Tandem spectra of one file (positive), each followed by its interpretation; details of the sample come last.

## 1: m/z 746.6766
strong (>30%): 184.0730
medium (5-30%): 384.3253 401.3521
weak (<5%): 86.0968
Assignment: Candidate ion formulas, none certain: C44H93NO5P+ (86% of fragment height). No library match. The spectrum may be mixed. It comes off at 848 s. Collision energy 30.

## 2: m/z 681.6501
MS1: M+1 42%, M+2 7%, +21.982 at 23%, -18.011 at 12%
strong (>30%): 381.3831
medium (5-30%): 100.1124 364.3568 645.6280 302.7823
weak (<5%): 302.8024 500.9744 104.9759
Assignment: Ion formula C42H85N2O4+; adduct and structure open. It comes off at 849 s. Collision energy 30.

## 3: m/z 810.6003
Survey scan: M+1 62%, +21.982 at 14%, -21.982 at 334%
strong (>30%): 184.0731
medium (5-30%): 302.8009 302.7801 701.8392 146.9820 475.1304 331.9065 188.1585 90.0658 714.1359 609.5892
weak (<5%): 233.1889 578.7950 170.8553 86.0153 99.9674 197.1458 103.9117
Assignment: Ion C46H85NO8P+, likely [M+H]+ of C46H84NO8P; structure open. Class: Glycerophospholipids. It comes off at 849 s. Collision energy 30.
Peaks: 184.0731 C5H15NO4P+

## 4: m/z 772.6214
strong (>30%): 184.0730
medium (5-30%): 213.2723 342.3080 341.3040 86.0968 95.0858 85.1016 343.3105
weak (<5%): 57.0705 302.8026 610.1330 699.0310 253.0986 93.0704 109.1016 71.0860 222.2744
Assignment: Ion C44H87NO7P+, likely [M+H]+ of C44H86NO7P; structure open. Class: Glycerophospholipids. The spectrum may be mixed. It comes off at 849 s. Collision energy 30.
Peaks: 57.0705 C4H9+ | 85.1016 C6H13+ | 86.0968 C5H12N+ | 95.0858 C7H11+ | 184.0730 C5H15NO4P+

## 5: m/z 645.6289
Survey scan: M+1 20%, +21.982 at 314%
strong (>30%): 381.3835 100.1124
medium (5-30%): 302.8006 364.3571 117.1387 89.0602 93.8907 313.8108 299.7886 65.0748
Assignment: Ion formula C42H81N2O2+; adduct and structure open. It comes off at 850 s. Collision energy 30.

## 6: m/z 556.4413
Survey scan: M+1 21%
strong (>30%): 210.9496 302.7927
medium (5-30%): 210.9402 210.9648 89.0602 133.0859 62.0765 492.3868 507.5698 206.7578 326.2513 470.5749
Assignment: Tentative composition C28H62NO9+. Some main peaks are unassigned, so the spectrum may be mixed. It comes off at 851 s. Collision energy 30.

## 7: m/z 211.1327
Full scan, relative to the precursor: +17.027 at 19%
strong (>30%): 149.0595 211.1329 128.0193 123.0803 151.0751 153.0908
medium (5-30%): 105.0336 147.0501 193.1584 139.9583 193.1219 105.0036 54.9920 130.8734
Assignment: Ion C12H19O3+, likely [M+H]+ of C12H18O3; structure open. It comes off at 851 s. Collision energy 30.
Peaks: 105.0336 C7H5O+ | 123.0803 C8H11O+ | 149.0595 C9H9O2+ | 151.0751 C9H11O2+ | 153.0908 C9H13O2+ | 193.1219 C12H17O2+ | 211.1329 C12H19O3+ precursor

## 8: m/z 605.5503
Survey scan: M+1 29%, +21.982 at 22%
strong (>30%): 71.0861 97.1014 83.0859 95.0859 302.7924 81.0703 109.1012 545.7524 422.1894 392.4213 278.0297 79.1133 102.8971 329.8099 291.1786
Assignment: Tentative composition C39H73O4+. It comes off at 852 s. Collision energy 30.
Peaks: 71.0861 C5H11+ | 81.0703 C6H9+ | 83.0859 C6H11+ | 95.0859 C7H11+ | 97.1014 C7H13+ | 109.1012 C8H13+

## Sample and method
Acquired on: Thermo Q Exactive HF-X Orbitrap
Study design: Hep3B liver cells expressing wild type or I148M mutant PNPLA3 were grown with or without oleic acid to study effects on the cellular lipidome. The design crosses genotype with oleic acid supplementation, with three biological replicates and technical injections each.
Run type: pooled QC
Method: data-dependent MS2, positive mode
Sample metadata: material: Hep3B Cells; chromatography: Reversed phase; Thermo Accucore C30 (150 x 2.1mm,2.6um)
Title: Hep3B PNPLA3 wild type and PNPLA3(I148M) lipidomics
